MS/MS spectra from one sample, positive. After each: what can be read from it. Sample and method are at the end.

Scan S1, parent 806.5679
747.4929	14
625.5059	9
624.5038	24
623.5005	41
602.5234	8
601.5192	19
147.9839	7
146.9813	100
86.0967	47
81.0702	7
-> Assigned ions: 747.4929 C41H73NaO8P+, 601.5192 C39H69O4+, 146.9813 C2H5NaO4P+, 86.0967 C5H12N+. Tentative composition C44H82NNaO8P+. Class: Glycerophospholipids. Confidence 0.88. Elutes at 1391 s.

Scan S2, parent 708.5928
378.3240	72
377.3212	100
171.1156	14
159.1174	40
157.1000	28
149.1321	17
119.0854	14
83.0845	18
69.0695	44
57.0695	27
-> C46H78NO4+; most likely C46H74O4 as [M+NH4]+. No structure assigned. Class: Steroids and steroid derivatives. This scan alone may not settle the call. Confidence 0.86. Elutes at 1391 s.

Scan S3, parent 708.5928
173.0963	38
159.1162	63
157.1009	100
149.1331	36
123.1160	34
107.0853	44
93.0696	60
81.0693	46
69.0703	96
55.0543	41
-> C46H78NO4+; most likely C46H74O4 as [M+NH4]+. No structure assigned. Class: Steroids and steroid derivatives. This scan alone may not settle the call. Confidence 0.86. Elutes at 1391 s.

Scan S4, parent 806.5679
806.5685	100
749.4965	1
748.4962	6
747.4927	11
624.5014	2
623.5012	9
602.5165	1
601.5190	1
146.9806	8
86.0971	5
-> Tentative composition C44H82NNaO8P+. Class: Glycerophospholipids. Confidence 0.74. Elutes at 1392 s.

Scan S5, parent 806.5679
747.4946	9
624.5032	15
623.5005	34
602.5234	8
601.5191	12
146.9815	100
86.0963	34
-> C44H82NNaO8P+; most likely C44H82NO8P as [M+Na]+. No structure assigned. Class: Glycerophospholipids. Confidence 0.81. Elutes at 1392 s.

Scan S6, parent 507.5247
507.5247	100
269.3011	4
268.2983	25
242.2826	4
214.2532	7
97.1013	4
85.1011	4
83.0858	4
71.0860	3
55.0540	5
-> The ion is C33H67N2O+. This scan alone may not settle the call. Elutes at 1393 s.

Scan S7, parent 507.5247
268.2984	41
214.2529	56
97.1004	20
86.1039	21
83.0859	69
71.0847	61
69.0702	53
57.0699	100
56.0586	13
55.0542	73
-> C33H67N2O+; most likely C33H66N2O as [M+H]+. No structure assigned. This scan alone may not settle the call. Confidence 0.90. Elutes at 1393 s.
Ranked candidates for C33H66N2O [M+H]+: CCCCCCCCC=CCCCCCCCCNC(=O)NCCCCCCCCCCCCCC (in silico) 0.18; not listed 0.82

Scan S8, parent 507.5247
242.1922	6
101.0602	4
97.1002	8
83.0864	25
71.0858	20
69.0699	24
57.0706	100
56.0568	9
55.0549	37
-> The ion is C33H67N2O+. This scan alone may not settle the call. Confidence 0.95. Elutes at 1393 s.

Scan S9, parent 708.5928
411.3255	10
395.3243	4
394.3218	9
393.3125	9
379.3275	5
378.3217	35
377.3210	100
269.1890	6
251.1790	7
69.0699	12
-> Peaks explained: 377.3210 C28H41+, 69.0699 C5H9+. C46H78NO4+; most likely C46H74O4 as [M+NH4]+. No structure assigned. Class: Steroids and steroid derivatives. Confidence 0.89. Elutes at 1393 s.

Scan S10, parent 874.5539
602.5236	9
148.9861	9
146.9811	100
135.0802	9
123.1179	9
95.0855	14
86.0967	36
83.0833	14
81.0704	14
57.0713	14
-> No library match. No formula scored well. Fragments with one fitting formula: 135.0802 C9H11O+, 95.0855 C7H11+, 86.0967 C5H12N+. Commonly read as 86.0967 (leucine or isoleucine immonium), though other structures fit. Elutes at 1393 s.

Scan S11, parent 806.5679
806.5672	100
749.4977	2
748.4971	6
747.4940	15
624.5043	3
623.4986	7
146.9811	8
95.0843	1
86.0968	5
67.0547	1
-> Likely the lipid PC 36:3 (C44H82NO8P, [M+Na]+). Confidence 0.81. Elutes at 1394 s.

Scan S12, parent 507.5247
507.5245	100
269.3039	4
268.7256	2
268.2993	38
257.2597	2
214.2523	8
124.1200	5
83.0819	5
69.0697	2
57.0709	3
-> C33H67N2O+; most likely C33H66N2O as [M+H]+. No structure assigned. This scan alone may not settle the call. Confidence 0.92. Elutes at 1394 s.
Ranked candidates for C33H66N2O [M+H]+: CCCCCCCCC=CCCCCCCCCNC(=O)NCCCCCCCCCCCCCC (in silico) 0.19; not listed 0.81

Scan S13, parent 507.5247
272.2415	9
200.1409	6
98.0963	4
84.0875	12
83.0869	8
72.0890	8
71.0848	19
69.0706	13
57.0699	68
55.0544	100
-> The ion is C33H67N2O+. This scan alone may not settle the call. Confidence 0.95. Elutes at 1395 s.

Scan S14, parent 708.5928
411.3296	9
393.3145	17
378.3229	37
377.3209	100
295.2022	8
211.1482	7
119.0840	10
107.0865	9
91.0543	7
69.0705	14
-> C46H78NO4+; most likely C46H74O4 as [M+NH4]+. No structure assigned. Class: Steroids and steroid derivatives. This scan alone may not settle the call. Confidence 0.86. Elutes at 1395 s.

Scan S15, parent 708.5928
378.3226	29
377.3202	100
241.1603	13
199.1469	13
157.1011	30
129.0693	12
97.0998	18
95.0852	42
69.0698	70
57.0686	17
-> C46H78NO4+; most likely C46H74O4 as [M+NH4]+. No structure assigned. Class: Steroids and steroid derivatives. This scan alone may not settle the call. Confidence 0.86. Elutes at 1395 s.

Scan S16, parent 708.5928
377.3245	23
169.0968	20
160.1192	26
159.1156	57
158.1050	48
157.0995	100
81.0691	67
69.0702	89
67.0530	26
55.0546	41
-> The ion is C46H78NO4+. This scan alone may not settle the call. Elutes at 1395 s.

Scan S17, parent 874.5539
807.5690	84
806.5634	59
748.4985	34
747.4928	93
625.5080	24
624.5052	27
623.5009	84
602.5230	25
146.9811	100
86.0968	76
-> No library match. No formula scored well. Fragments with one fitting formula: 86.0968 C5H12N+. Commonly read as 86.0968 (leucine or isoleucine immonium), though other structures fit. Elutes at 1395 s.

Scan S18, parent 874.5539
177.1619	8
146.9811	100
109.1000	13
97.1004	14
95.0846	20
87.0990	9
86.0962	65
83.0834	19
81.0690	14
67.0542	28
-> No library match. No formula scored well. Fragments with one fitting formula: 86.0962 C5H12N+, 67.0542 C5H7+. Commonly read as 86.0962 (leucine or isoleucine immonium), though other structures fit. Elutes at 1395 s.

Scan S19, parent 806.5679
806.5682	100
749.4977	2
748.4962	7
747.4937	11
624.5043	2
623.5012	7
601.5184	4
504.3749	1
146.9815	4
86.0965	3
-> Tentative composition C44H82NNaO8P+. Class: Glycerophospholipids. Confidence 0.74. Elutes at 1396 s.

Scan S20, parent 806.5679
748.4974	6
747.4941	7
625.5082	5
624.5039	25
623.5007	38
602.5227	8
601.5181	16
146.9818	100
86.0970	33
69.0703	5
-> C44H82NNaO8P+; most likely C44H82NO8P as [M+Na]+. No structure assigned. Class: Glycerophospholipids. Confidence 0.82. Elutes at 1396 s.

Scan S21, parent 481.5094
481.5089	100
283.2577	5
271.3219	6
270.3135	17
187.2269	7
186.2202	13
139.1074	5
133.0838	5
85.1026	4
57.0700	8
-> The ion is C31H65N2O+. This scan alone may not settle the call. Elutes at 1396 s.

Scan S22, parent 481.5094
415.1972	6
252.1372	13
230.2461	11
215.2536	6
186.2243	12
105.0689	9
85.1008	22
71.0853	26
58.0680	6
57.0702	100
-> C31H65N2O+; most likely C31H64N2O as [M+H]+. No structure assigned. Confidence 0.86. Elutes at 1396 s.
Ranked candidates for C31H64N2O [M+H]+: 1-dodecyl-3-octadecylurea, CCCCCCCCCCCCCCCCCCNC(=O)NCCCCCCCCCCCC 0.16; CCCCCCCCCCCCCCCCNC(=O)NCCCCCCCCCCCCCC (in silico) 0.08; not listed 0.76

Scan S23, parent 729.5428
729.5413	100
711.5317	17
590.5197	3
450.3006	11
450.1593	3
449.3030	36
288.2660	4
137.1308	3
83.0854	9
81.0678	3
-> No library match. No formula scored well. Precursor loses H2O to 711.5317. Fragments with one fitting formula: 83.0854 C6H11+. Elutes at 1396 s.

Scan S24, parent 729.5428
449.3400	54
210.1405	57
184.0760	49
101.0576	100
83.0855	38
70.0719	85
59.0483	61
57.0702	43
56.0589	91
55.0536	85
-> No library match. No formula scored well. Fragments with one fitting formula: 83.0855 C6H11+, 57.0702 C4H9+. Elutes at 1396 s.

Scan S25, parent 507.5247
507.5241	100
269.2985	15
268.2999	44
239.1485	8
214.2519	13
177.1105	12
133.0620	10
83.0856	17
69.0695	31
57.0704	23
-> The ion is C33H67N2O+. This scan alone may not settle the call. Confidence 0.97. Elutes at 1396 s.

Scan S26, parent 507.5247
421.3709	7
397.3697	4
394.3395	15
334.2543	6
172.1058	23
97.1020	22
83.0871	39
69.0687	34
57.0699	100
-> C33H67N2O+; most likely C33H66N2O as [M+H]+. No structure assigned. This scan alone may not settle the call. Confidence 0.90. Elutes at 1397 s.
Ranked candidates for C33H66N2O [M+H]+: CCCCCCCCC=CCCCCCCCCNC(=O)NCCCCCCCCCCCCCC (in silico) 0.18; not listed 0.82

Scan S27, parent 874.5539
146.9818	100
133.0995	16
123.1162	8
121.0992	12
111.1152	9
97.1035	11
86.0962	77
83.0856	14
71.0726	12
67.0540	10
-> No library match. No formula scored well. Fragments with one fitting formula: 86.0962 C5H12N+, 83.0856 C6H11+, 67.0540 C5H7+. Commonly read as 86.0962 (leucine or isoleucine immonium), though other structures fit. Elutes at 1397 s.

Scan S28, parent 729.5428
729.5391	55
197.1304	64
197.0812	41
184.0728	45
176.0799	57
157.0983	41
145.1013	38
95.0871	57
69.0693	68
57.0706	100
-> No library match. No formula scored well. Fragments with one fitting formula: 145.1013 C11H13+. Elutes at 1398 s.

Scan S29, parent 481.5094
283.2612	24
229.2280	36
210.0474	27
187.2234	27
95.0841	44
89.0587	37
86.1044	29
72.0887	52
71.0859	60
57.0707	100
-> The ion is C31H65N2O+. This scan alone may not settle the call. Elutes at 1398 s.

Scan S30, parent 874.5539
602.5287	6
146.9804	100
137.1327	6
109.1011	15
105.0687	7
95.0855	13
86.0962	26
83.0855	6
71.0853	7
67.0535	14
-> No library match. No formula scored well. Fragments with one fitting formula: 137.1327 C10H17+, 109.1011 C8H13+, 95.0855 C7H11+, 86.0962 C5H12N+, 83.0855 C6H11+, 71.0853 C5H11+. Commonly read as 86.0962 (leucine or isoleucine immonium), though other structures fit. Elutes at 1399 s.

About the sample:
Species: Tolypocladium inflatum
MS platform: 6545 Q-TOF LC/MS
Preparation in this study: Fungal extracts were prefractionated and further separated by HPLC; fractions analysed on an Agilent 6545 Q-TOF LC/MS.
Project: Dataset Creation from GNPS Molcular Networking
